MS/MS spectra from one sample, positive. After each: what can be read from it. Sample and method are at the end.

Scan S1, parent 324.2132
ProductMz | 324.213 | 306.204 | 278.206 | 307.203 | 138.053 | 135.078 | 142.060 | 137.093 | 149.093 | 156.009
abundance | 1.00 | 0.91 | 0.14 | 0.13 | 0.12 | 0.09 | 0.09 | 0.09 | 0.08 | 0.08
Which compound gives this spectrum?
Likely formula C18H29NO4 ([M+H]+, ion C18H30NO4+). A better scan would help confirm this. Estimated probability 0.92. tR 259 s.
Assigned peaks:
  m/z 135.078 C9H11O+
  m/z 138.053 C7H8NO2+
  m/z 149.093 C10H13O+
  m/z 306.204 C18H28NO3+ loss of H2O
  m/z 324.213 C18H30NO4+ precursor

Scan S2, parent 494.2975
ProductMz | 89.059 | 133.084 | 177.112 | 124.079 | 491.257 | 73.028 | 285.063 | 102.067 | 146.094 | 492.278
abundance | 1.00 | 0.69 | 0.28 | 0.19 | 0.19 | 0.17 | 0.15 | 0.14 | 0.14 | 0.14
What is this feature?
Small ions: 89.059 C4H9O2+, 73.028 C3H5O2+. Possible markers: 89.059 (polyethylene glycol unit). tR 235 s.

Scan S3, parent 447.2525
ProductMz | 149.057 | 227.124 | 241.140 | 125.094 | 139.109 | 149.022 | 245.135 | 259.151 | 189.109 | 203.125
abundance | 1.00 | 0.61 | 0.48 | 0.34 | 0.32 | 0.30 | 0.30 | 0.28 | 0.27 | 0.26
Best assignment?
No annotation. tR 309 s.

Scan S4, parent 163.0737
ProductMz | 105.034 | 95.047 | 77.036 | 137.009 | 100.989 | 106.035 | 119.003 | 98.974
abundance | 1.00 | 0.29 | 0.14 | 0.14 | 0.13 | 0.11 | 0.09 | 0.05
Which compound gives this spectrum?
Best ion formula, uncertain: C10H11O2+. A better scan would help confirm this. Estimated probability 0.64. tR 226 s.
Ranked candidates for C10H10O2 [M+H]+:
  0.23 Benzoylacetone, CC(=O)CC(=O)c1ccccc1
  0.09 Allyl benzoate, C=CCOC(=O)c1ccccc1
  0.07 cyclopropyl benzoate, O=C(OC1CC1)c1ccccc1
  0.61 something else
Assigned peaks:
  m/z 77.036 C6H5+ loss of C4H6O2
  m/z 95.047 C6H7O+ loss of C4H4O
  m/z 105.034 C7H5O+ loss of C3H6O

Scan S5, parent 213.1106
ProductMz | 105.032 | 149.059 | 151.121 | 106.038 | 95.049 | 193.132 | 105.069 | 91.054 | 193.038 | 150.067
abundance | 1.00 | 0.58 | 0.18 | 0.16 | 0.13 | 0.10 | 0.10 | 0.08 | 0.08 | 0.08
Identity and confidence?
Best ion formula, uncertain: C11H17O4+. Estimated probability 0.74. tR 183 s.
Assigned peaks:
  m/z 91.054 C7H7+
  m/z 95.049 C6H7O+
  m/z 105.032 C7H5O+
  m/z 105.069 C8H9+
  m/z 149.059 C9H9O2+ loss of C2H8O2

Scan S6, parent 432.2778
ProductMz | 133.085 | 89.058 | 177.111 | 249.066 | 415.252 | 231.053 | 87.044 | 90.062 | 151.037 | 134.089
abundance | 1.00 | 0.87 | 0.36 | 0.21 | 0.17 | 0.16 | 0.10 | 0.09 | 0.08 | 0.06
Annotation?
Likely Nonaethylene glycol, OCCOCCOCCOCCOCCOCCOCCOCCOCCO (C18H38O10, [M+NH4]+). Likely class: Organooxygen compounds. Estimated probability 0.84. tR 180 s.
Ranked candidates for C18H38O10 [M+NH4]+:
  0.84 Nonaethylene glycol, OCCOCCOCCOCCOCCOCCOCCOCCOCCO
  0.16 something else
Assigned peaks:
  m/z 87.044 C4H7O2+
  m/z 89.058 C4H9O2+ (*CCOCCO)
  m/z 133.085 C6H13O3+ (*CCOCCOCCO)
  m/z 151.037 C8H7O3+
  m/z 177.111 C8H17O4+ (*CCOCCOCCOCCO)
  m/z 415.252 C18H39O10+ loss of NH3

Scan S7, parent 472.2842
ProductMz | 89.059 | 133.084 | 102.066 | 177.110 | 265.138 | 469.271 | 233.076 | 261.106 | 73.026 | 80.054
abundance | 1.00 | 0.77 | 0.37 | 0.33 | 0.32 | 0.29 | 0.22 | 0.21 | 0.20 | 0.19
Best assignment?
Small ions: 89.059 C4H9O2+. Possible markers: 89.059 (polyethylene glycol unit). tR 232 s.

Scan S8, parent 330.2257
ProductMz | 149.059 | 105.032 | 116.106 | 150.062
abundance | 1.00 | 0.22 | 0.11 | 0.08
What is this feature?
Likely formula C17H31NO5 ([M+H]+, ion C17H32NO5+). A better scan would help confirm this. Estimated probability 0.76. tR 176 s.
Ranked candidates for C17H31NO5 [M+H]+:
  0.06 COCCN1C(C)(C)CC(OC(=O)CCCC(=O)O)CC1(C)C (in silico)
  0.05 COCCN1C(C)(C)CC(OC(=O)CCC(=O)OC)CC1(C)C (in silico)
  0.89 something else
Assigned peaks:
  m/z 105.032 C7H5O+
  m/z 116.106 C6H14NO+
  m/z 149.059 C9H9O2+

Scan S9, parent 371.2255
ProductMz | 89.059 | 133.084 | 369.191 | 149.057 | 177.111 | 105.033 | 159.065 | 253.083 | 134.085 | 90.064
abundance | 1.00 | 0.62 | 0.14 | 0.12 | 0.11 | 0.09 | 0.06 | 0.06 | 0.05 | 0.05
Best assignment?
Likely Octaethylene glycol, OCCOCCOCCOCCOCCOCCOCCOCCO (C16H34O9, [M+H]+). Likely class: Organooxygen compounds. Estimated probability 0.88. tR 170 s.
Ranked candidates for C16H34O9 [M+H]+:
  0.88 Octaethylene glycol, OCCOCCOCCOCCOCCOCCOCCOCCO
  0.12 something else
Assigned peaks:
  m/z 89.059 C4H9O2+ (*CCOCCO)
  m/z 105.033 C7H5O+
  m/z 133.084 C6H13O3+ (*CCOCCOCCO)
  m/z 149.057 C9H9O2+
  m/z 159.065 C7H11O4+
  m/z 177.111 C8H17O4+ (*CCOCCOCCOCCO)

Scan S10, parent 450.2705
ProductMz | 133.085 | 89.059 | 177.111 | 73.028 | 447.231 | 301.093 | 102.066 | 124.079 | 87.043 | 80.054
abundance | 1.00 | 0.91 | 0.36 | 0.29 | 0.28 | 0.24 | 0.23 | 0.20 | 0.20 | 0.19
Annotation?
Small ions: 89.059 C4H9O2+, 87.043 C4H7O2+, 73.028 C3H5O2+. Possible markers: 89.059 (polyethylene glycol unit). tR 229 s.

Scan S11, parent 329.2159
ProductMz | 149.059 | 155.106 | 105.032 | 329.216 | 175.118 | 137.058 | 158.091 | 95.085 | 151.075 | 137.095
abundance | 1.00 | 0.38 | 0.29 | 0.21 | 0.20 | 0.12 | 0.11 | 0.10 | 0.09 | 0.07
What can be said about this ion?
Best ion formula, uncertain: C15H29N4O4+. Estimated probability 0.71. tR 196 s.
Ranked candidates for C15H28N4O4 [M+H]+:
  0.15 CCCCCC(=O)CCC(=O)NC(CCCNC(=N)N)C(=O)O (in silico)
  0.85 something else
Assigned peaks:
  m/z 95.085 C7H11+
  m/z 105.032 C7H5O+
  m/z 137.095 C9H13O+
  m/z 149.059 C9H9O2+
  m/z 151.075 C9H11O2+
  m/z 155.106 C9H15O2+
  m/z 158.091 C6H12N3O2+
  m/z 175.118 C6H15N4O2+
  m/z 329.216 C15H29N4O4+ precursor

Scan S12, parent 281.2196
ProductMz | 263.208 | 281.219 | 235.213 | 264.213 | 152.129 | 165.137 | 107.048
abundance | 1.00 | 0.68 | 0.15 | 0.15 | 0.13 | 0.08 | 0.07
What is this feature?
Best ion formula, uncertain: C16H29N2O2+. Estimated probability 0.50. tR 248 s.
Assigned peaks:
  m/z 107.048 C7H7O+
  m/z 165.137 C10H17N2+
  m/z 235.213 C15H27N2+ loss of CH2O2
  m/z 263.208 C16H27N2O+ loss of H2O

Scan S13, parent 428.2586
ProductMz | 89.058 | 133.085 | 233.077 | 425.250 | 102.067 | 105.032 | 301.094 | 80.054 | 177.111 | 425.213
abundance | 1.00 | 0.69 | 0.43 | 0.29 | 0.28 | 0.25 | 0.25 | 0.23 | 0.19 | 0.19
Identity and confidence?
Small ions: 89.058 C4H9O2+. Possible markers: 89.058 (polyethylene glycol unit). Candidate ion formulas, none certain: C22H39NO5P+ (60% of fragment height). tR 227 s.

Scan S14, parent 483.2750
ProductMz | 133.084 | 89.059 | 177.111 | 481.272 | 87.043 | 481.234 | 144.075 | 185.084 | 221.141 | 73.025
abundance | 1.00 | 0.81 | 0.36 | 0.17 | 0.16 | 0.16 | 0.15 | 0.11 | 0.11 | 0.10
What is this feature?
Small ions: 89.059 C4H9O2+, 87.043 C4H7O2+. Possible markers: 89.059 (polyethylene glycol unit). tR 233 s.

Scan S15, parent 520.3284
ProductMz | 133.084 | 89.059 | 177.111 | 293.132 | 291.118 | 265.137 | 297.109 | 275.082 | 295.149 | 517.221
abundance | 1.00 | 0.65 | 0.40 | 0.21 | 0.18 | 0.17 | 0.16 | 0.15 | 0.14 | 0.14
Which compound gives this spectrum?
Likely undecaethylene glycol, OCCOCCOCCOCCOCCOCCOCCOCCOCCOCCOCCO (C22H46O12, [M+NH4]+). A better scan would help confirm this. Estimated probability 0.73. tR 195 s.
Ranked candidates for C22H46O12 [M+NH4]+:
  0.73 undecaethylene glycol, OCCOCCOCCOCCOCCOCCOCCOCCOCCOCCOCCO
  0.27 something else
Assigned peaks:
  m/z 89.059 C4H9O2+ (*CCOCCO)
  m/z 133.084 C6H13O3+ (*CCOCCOCCO)
  m/z 177.111 C8H17O4+ (*CCOCCOCCOCCO)

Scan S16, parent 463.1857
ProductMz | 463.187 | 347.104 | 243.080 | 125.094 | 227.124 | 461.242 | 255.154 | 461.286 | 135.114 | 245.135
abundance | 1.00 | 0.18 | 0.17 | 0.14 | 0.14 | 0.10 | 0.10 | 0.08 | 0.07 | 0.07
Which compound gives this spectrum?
Unassigned. tR 324 s.

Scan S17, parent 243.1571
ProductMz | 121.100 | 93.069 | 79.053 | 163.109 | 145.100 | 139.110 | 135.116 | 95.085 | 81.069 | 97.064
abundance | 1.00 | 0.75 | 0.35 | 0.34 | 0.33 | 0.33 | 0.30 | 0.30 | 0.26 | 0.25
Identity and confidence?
Best ion formula, uncertain: C13H23O4+. Estimated probability 0.70. tR 220 s.
Assigned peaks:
  m/z 79.053 C6H7+
  m/z 81.069 C6H9+
  m/z 93.069 C7H9+
  m/z 95.085 C7H11+
  m/z 97.064 C6H9O+
  m/z 121.100 C9H13+
  m/z 135.116 C10H15+
  m/z 139.110 C9H15O+
  m/z 145.100 C11H13+ loss of C2H10O4
  m/z 163.109 C11H15O+ loss of C2H8O3

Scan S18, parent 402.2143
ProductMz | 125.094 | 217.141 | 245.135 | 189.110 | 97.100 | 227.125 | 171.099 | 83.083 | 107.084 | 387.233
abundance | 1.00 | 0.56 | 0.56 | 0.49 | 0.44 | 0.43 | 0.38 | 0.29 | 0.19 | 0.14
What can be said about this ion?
Small ions: 97.100 C7H13+. tR 280 s.

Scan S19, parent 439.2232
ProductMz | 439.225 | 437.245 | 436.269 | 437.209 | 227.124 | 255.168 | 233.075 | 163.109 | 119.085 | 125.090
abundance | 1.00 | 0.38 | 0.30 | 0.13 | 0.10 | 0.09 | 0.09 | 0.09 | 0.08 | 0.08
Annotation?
Not annotated. tR 304 s.

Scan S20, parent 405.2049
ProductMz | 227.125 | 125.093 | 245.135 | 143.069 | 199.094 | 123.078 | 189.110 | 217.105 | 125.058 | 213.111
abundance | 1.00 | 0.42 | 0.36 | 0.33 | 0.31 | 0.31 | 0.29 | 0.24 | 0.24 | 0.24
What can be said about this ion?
Candidate ion formulas, none certain: C21H34NaO4S+ (100% of fragment height). tR 265 s.

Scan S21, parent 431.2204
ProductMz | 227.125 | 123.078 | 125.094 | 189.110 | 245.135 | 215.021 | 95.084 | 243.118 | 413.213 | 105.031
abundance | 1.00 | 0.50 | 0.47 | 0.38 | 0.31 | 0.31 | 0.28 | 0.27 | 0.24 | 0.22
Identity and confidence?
No confident match or formula. tR 277 s.

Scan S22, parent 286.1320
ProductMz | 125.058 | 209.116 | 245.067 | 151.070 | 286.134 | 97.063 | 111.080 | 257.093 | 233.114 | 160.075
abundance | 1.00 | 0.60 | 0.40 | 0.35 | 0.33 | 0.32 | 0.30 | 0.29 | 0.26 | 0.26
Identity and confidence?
Unassigned. tR 207 s.

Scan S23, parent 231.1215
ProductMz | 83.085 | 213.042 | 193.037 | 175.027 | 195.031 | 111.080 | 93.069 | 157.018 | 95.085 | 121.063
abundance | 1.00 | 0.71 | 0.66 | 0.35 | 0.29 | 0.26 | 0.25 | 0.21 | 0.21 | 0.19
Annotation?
Best ion formula, uncertain: C11H19O5+. This ion alone may not settle the call. tR 180 s.

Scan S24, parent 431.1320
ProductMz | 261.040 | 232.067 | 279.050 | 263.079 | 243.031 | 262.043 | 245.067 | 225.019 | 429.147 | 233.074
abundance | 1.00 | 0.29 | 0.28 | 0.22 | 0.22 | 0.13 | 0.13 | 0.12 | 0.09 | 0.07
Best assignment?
No confident match or formula. tR 215 s.

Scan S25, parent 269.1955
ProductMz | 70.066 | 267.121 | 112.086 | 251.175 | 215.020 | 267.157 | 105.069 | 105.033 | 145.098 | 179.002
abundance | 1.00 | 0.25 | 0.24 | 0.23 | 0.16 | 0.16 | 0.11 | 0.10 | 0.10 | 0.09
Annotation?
Best ion formula, uncertain: C13H25N4O2+. A better scan would help confirm this. Estimated probability 0.67. tR 175 s.
Assigned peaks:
  m/z 70.066 C4H8N+
  m/z 105.033 C7H5O+
  m/z 105.069 C8H9+
  m/z 112.086 C5H10N3+

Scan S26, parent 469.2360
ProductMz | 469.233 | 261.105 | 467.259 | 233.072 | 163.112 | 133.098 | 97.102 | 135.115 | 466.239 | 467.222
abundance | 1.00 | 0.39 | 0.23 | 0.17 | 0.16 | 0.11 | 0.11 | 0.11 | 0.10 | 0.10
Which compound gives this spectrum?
Best ion formula, uncertain: C22H38NaO9+. This ion alone may not settle the call. Estimated probability 0.71. tR 307 s.
Assigned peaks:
  m/z 97.102 C7H13+
  m/z 163.112 C11H15O+
  m/z 469.233 C22H38NaO9+ precursor

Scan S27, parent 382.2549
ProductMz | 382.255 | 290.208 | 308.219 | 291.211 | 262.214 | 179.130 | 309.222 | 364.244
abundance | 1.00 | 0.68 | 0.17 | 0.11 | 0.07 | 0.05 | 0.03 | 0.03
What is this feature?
Likely formula C21H35NO5 ([M+H]+, ion C21H36NO5+). Estimated probability 0.88. tR 245 s.
Assigned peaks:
  m/z 262.214 C17H28NO+
  m/z 290.208 C18H28NO2+ loss of C3H8O3
  m/z 308.219 C18H30NO3+ loss of C3H6O2
  m/z 364.244 C21H34NO4+ loss of H2O
  m/z 382.255 C21H36NO5+ precursor

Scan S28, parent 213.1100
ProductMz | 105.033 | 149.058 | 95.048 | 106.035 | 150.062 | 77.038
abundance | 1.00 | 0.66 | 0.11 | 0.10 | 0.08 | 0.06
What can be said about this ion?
Best ion formula, uncertain: C11H17O4+. A better scan would help confirm this. Estimated probability 0.60. tR 221 s.
Assigned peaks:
  m/z 77.038 C6H5+
  m/z 95.048 C6H7O+
  m/z 105.033 C7H5O+
  m/z 149.058 C9H9O2+ loss of C2H8O2

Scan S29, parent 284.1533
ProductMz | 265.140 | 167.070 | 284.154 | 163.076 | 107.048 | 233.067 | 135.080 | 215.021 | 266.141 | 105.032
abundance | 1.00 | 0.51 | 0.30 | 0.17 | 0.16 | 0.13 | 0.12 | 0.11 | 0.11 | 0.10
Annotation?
Probably not a sample metabolite as such: calcium adduct ion, CaC13H26NO3+. Estimated probability 0.53. tR 170 s.

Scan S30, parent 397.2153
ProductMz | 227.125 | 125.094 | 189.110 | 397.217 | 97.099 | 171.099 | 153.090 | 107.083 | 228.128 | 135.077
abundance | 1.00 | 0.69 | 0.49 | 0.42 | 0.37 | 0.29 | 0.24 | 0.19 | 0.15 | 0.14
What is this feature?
Small ions: 97.099 C7H13+. tR 293 s.

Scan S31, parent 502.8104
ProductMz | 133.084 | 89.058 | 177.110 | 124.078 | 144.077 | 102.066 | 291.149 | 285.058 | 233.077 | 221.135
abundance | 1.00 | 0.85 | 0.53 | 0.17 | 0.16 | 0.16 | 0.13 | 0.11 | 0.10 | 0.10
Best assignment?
Small ions: 89.058 C4H9O2+. Possible markers: 89.058 (polyethylene glycol unit). tR 236 s.

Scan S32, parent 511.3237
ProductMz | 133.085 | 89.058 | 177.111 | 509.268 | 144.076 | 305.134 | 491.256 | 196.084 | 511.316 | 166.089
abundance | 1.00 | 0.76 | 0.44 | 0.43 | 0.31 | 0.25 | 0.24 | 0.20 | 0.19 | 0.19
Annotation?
Small ions: 89.058 C4H9O2+. Possible markers: 89.058 (polyethylene glycol unit). tR 236 s.

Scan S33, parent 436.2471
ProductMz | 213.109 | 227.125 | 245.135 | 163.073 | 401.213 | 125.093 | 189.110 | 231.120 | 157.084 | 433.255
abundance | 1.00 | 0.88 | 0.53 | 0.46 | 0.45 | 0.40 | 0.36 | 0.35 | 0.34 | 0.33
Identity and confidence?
Best ion formula, uncertain: C24H38NO4S+. A better scan would help confirm this. Estimated probability 0.66. tR 280 s.
Assigned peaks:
  m/z 157.084 C8H13O3+
  m/z 163.073 C10H11O2+
  m/z 189.110 C9H17O4+
  m/z 213.109 C11H17O4+
  m/z 227.125 C12H19O4+
  m/z 231.120 C15H19S+
  m/z 245.135 C16H21S+
  m/z 401.213 C24H33O3S+ loss of H2O + NH3

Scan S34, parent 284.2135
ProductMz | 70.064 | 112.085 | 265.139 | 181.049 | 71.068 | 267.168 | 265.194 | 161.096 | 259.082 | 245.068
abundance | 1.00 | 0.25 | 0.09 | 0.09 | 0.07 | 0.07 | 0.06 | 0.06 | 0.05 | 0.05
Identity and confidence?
Small ions: 70.064 C4H8N+. Possible markers: 70.064 (proline immonium). Candidate ion formulas, none certain: C18H26N3+ (34% of fragment height). tR 198 s.

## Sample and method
Sample origin: Homo sapiens
Acquired on: maXis
Preparation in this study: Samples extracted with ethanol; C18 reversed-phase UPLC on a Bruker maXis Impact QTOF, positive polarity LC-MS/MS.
Sample: clinical group: healthy late preterm infant; material: oral cavity swab; method: C18 RP-UPLC maXis Impact positive mode
Accession: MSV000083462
